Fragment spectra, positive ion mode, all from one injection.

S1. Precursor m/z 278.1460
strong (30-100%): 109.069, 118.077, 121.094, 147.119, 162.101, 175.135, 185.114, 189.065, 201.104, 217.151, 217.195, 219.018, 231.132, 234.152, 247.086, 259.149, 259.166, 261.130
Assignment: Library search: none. Formula: undetermined. Retention time: 3.7 min.

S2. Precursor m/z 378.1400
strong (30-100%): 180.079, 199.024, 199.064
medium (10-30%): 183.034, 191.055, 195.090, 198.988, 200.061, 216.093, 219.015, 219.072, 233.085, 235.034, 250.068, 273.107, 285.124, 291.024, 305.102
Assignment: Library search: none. Tentative formulas, best first: C19H19F3N3O2+, score 0.42. Retention time: 1.7 min.

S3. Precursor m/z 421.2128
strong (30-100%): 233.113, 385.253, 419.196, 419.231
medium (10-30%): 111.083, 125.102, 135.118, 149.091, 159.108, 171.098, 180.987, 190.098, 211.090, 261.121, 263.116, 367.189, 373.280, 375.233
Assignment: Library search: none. Formula: undetermined. Low-mass fragments fit 135.118 C10H15+. Retention time: 4.6 min.

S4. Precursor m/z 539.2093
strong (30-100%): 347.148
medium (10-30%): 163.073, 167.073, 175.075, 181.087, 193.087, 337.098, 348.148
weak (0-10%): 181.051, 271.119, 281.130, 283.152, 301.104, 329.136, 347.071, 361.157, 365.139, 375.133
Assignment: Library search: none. Tentative formulas, best first: C21H35N2O14+, score 0.08. Retention time: 2.6 min.

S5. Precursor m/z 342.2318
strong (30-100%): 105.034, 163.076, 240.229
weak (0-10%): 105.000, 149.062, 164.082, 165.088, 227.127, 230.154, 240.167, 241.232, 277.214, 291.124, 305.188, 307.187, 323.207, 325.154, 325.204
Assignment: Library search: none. Formula: undetermined. Retention time: 4.6 min.

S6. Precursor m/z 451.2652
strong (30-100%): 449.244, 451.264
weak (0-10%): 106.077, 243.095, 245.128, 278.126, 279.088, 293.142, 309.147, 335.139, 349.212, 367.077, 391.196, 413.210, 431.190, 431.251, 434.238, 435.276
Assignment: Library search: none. Formula: undetermined. Precursor loses NH3 to 434.238. Retention time: 3.7 min.

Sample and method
Sample origin: Homo sapiens
Instrument: maXis
This injection: method: reverse phase C18, positive ESI, maXis II; material: skin swab; clinical group: deceased; treatment: decomposition of donor body outdoors; extract: 80% methanol
Data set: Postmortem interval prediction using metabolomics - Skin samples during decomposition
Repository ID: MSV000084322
